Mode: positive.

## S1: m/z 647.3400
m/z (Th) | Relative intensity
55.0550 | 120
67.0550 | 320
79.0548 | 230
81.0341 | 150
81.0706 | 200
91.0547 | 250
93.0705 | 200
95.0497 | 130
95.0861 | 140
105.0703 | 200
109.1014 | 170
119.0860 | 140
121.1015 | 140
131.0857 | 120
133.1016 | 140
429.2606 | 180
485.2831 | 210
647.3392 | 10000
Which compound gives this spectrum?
Ion C33H52NaO11+, likely [M+Na]+ of C33H52O11; structure open. Collision energy 27.5.
Annotated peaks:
55.0550 C4H7+
67.0550 C5H7+
79.0548 C6H7+
81.0341 C5H5O+
81.0706 C6H9+
91.0547 C7H7+
93.0705 C7H9+
95.0497 C6H7O+
95.0861 C7H11+
105.0703 C8H9+
109.1014 C8H13+
119.0860 C9H11+
121.1015 C9H13+
131.0857 C10H11+
133.1016 C10H13+
429.2606 C24H38NaO5+
647.3392 C33H52NaO11+ precursor

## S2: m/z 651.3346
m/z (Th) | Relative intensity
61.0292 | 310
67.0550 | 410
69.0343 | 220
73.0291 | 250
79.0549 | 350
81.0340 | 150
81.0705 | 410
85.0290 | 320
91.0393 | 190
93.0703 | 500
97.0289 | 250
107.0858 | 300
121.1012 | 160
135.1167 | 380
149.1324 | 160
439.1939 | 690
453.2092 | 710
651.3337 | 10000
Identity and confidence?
Ion C32H52NaO12+, likely [M+Na]+ of C32H52O12; structure open. Collision energy 27.5.
Annotated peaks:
61.0292 C2H5O2+
67.0550 C5H7+
69.0343 C4H5O+
73.0291 C3H5O2+
79.0549 C6H7+
81.0340 C5H5O+
81.0705 C6H9+
85.0290 C4H5O2+
91.0393 C3H7O3+
93.0703 C7H9+
97.0289 C5H5O2+
107.0858 C8H11+
121.1012 C9H13+
135.1167 C10H15+
149.1324 C11H17+
439.1939 C20H32NaO9+
453.2092 C21H34NaO9+ loss of C11H18O3
651.3337 C32H52NaO12+ precursor

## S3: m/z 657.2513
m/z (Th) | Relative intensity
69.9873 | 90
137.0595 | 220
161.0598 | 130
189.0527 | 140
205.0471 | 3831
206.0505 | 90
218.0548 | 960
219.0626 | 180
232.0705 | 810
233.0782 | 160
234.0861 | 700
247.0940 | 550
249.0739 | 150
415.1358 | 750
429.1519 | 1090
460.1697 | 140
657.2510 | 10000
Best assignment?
Ion C32H42NaO13+, likely [M+Na]+ of C32H42O13; structure open. Collision energy 27.5.
Chance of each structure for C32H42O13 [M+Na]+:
COc1cc(C(O)C(CO)Oc2c(OC)cc(C(O)C(CO)Oc3c(OC)cc(CCCO)cc3OC)cc2OC)ccc1O (in silico) 13%
other 87%
Annotated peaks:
137.0595 C8H9O2+
205.0471 C9H10NaO4+
218.0548 C10H11NaO4+•
219.0626 C10H12NaO4+
232.0705 C11H13NaO4+•
233.0782 C11H14NaO4+
234.0861 C11H15NaO4+•
247.0940 C12H16NaO4+
415.1358 C20H24NaO8+
429.1519 C21H26NaO8+
657.2510 C32H42NaO13+ precursor

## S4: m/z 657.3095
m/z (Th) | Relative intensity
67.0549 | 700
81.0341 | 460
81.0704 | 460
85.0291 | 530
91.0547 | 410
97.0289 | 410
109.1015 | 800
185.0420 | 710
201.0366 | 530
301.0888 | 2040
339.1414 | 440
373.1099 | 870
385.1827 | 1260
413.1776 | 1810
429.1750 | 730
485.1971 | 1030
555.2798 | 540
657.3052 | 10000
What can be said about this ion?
Small ions: 109.1015 C8H13+, 97.0289 C5H5O2+, 91.0547 C7H7+, 85.0291 C4H5O2+, 81.0704 C6H9+, 81.0341 C5H5O+, 67.0549 C5H7+. Often a marker: 91.0547 (benzyl or tropylium); isomers are possible. Formula candidates: C36H49O9S+ (score 0.33, explains 94%). Collision energy 27.5.

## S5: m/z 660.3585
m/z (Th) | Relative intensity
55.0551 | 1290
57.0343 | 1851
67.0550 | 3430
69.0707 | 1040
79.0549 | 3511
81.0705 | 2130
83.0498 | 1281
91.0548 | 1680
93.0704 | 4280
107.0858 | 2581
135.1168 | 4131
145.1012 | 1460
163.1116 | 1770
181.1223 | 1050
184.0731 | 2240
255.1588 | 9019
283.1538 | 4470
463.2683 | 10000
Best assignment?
Ion C32H54NO13+, likely [M+NH4]+ of C32H50O13; structure open. Collision energy 27.5.
Annotated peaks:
55.0551 C4H7+
57.0343 C3H5O+
67.0550 C5H7+
69.0707 C5H9+
79.0549 C6H7+
81.0705 C6H9+
83.0498 C5H7O+
91.0548 C7H7+
93.0704 C7H9+
107.0858 C8H11+
135.1168 C10H15+
145.1012 C11H13+
163.1116 C11H15O+
181.1223 C11H17O2+
184.0731 C9H12O4+•
255.1588 C14H23O4+
283.1538 C15H23O5+
463.2683 C26H39O7+ loss of C6H15NO6

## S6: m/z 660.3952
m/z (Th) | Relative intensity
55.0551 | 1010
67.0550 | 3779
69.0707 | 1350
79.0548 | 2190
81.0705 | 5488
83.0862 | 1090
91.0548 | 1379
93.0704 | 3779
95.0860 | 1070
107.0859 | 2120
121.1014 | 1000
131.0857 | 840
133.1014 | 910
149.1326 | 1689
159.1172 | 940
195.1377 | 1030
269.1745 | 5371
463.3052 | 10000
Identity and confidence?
Ion C33H58NO12+, likely [M+NH4]+ of C33H54O12; structure open. Collision energy 27.5.
Annotated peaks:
55.0551 C4H7+
67.0550 C5H7+
69.0707 C5H9+
79.0548 C6H7+
81.0705 C6H9+
83.0862 C6H11+
91.0548 C7H7+
93.0704 C7H9+
95.0860 C7H11+
107.0859 C8H11+
121.1014 C9H13+
131.0857 C10H11+
133.1014 C10H13+
149.1326 C11H17+
159.1172 C12H15+
195.1377 C12H19O2+
269.1745 C15H25O4+
463.3052 C27H43O6+ loss of C6H15NO6

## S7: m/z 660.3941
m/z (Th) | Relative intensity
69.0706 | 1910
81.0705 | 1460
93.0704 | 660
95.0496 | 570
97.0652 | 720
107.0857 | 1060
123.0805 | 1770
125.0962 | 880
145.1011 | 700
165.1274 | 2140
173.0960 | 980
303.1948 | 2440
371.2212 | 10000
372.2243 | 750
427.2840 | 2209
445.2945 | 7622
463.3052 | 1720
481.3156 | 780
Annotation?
Composition C33H58NO12+; not identified further. Some main peaks are unassigned, so the spectrum may be mixed. Collision energy 27.5.

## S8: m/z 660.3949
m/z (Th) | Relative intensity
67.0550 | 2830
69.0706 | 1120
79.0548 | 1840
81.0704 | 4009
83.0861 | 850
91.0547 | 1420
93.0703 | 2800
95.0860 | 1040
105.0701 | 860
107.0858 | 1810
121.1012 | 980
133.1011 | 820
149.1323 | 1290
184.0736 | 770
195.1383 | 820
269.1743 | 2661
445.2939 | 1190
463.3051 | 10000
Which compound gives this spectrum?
Ion C33H58NO12+, likely [M+NH4]+ of C33H54O12; structure open. Collision energy 27.5.
Annotated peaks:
67.0550 C5H7+
69.0706 C5H9+
79.0548 C6H7+
81.0704 C6H9+
83.0861 C6H11+
91.0547 C7H7+
93.0703 C7H9+
95.0860 C7H11+
105.0701 C8H9+
107.0858 C8H11+
121.1012 C9H13+
133.1011 C10H13+
149.1323 C11H17+
195.1383 C12H19O2+
269.1743 C15H25O4+
463.3051 C27H43O6+ loss of C6H15NO6

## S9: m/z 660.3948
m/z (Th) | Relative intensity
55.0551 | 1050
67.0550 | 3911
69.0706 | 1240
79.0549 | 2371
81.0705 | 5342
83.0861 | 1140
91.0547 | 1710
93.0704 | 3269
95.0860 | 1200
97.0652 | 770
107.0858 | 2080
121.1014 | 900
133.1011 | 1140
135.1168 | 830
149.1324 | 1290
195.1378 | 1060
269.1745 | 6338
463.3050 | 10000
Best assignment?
Ion C33H58NO12+, likely [M+NH4]+ of C33H54O12; structure open. Collision energy 27.5.
Annotated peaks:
55.0551 C4H7+
67.0550 C5H7+
69.0706 C5H9+
79.0549 C6H7+
81.0705 C6H9+
83.0861 C6H11+
91.0547 C7H7+
93.0704 C7H9+
95.0860 C7H11+
97.0652 C6H9O+
107.0858 C8H11+
121.1014 C9H13+
133.1011 C10H13+
135.1168 C10H15+
149.1324 C11H17+
195.1378 C12H19O2+
269.1745 C15H25O4+
463.3050 C27H43O6+ loss of C6H15NO6

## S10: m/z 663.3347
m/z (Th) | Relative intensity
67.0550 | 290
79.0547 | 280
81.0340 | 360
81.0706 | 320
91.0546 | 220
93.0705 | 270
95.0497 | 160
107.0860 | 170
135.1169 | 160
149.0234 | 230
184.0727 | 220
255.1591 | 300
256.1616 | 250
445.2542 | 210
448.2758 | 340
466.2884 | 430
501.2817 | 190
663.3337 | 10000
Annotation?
Neutral losses: C6H10O5 to 501.2817. Small ions: 135.1169 C10H15+, 107.0860 C8H11+, 95.0497 C6H7O+, 93.0705 C7H9+, 91.0546 C7H7+, 81.0706 C6H9+, 81.0340 C5H5O+, 79.0547 C6H7+. Often a marker: 91.0546 (benzyl or tropylium); isomers are possible. Collision energy 27.5.

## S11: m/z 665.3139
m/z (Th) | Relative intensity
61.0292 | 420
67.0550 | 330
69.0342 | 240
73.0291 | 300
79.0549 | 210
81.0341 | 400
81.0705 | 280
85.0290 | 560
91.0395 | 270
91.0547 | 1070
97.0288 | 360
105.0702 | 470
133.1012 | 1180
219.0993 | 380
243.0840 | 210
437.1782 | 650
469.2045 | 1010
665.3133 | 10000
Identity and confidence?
Ion formula probably C32H50NaO13+. Collision energy 27.5.
Annotated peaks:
61.0292 C2H5O2+
67.0550 C5H7+
69.0342 C4H5O+
73.0291 C3H5O2+
79.0549 C6H7+
81.0341 C5H5O+
81.0705 C6H9+
85.0290 C4H5O2+
91.0395 C3H7O3+
91.0547 C7H7+
97.0288 C5H5O2+
105.0702 C8H9+
133.1012 C10H13+
219.0993 C11H16NaO3+
243.0840 C9H16NaO6+
437.1782 C20H30NaO9+
469.2045 C21H34NaO10+ loss of C11H16O3
665.3133 C32H50NaO13+ precursor

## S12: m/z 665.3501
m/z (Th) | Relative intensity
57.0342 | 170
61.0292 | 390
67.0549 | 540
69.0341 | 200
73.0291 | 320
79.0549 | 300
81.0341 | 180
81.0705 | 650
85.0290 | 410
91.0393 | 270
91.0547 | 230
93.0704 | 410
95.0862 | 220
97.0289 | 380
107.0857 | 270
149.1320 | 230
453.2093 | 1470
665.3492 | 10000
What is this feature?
Ion C33H54NaO12+, likely [M+Na]+ of C33H54O12; structure open. Collision energy 27.5.
Annotated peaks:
57.0342 C3H5O+
61.0292 C2H5O2+
67.0549 C5H7+
69.0341 C4H5O+
73.0291 C3H5O2+
79.0549 C6H7+
81.0341 C5H5O+
81.0705 C6H9+
85.0290 C4H5O2+
91.0393 C3H7O3+
91.0547 C7H7+
93.0704 C7H9+
95.0862 C7H11+
97.0289 C5H5O2+
107.0857 C8H11+
149.1320 C11H17+
453.2093 C21H34NaO9+
665.3492 C33H54NaO12+ precursor

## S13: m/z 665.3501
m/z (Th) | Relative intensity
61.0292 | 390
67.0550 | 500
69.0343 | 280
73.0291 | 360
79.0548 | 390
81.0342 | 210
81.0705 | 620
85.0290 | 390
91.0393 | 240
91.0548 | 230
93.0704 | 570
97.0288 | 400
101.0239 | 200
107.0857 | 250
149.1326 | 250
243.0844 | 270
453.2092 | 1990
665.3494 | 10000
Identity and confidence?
Ion C33H54NaO12+, likely [M+Na]+ of C33H54O12; structure open. Collision energy 27.5.
Annotated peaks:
61.0292 C2H5O2+
67.0550 C5H7+
69.0343 C4H5O+
73.0291 C3H5O2+
79.0548 C6H7+
81.0342 C5H5O+
81.0705 C6H9+
85.0290 C4H5O2+
91.0393 C3H7O3+
91.0548 C7H7+
93.0704 C7H9+
97.0288 C5H5O2+
101.0239 C4H5O3+
107.0857 C8H11+
149.1326 C11H17+
243.0844 C9H16NaO6+
453.2092 C21H34NaO9+
665.3494 C33H54NaO12+ precursor

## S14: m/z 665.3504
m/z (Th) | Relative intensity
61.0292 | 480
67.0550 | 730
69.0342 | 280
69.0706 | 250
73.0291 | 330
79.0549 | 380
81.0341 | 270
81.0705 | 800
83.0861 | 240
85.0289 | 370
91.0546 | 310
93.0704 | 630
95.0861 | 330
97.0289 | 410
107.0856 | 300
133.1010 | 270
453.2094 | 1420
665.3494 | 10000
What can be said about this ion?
Ion C33H54NaO12+, likely [M+Na]+ of C33H54O12; structure open. Collision energy 27.5.
Annotated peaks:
61.0292 C2H5O2+
67.0550 C5H7+
69.0342 C4H5O+
69.0706 C5H9+
73.0291 C3H5O2+
79.0549 C6H7+
81.0341 C5H5O+
81.0705 C6H9+
83.0861 C6H11+
85.0289 C4H5O2+
91.0546 C7H7+
93.0704 C7H9+
95.0861 C7H11+
97.0289 C5H5O2+
107.0856 C8H11+
133.1010 C10H13+
453.2094 C21H34NaO9+
665.3494 C33H54NaO12+ precursor

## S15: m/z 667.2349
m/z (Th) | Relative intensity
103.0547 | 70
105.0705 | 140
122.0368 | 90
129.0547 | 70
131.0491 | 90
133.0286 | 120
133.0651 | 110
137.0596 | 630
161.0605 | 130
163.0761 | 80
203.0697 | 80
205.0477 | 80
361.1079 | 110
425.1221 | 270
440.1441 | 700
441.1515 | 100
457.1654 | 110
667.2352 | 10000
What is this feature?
Small ions: 129.0547 C6H9O3+, 105.0705 C8H9+, 103.0547 C8H7+. Collision energy 27.5.

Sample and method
Organism listed for the study: Stachyurus yunnanensis
Instrument: Q Exactive
Project: Reference metabolome of Stachyurus yunnanensis, several tissues, redundant spectra removed
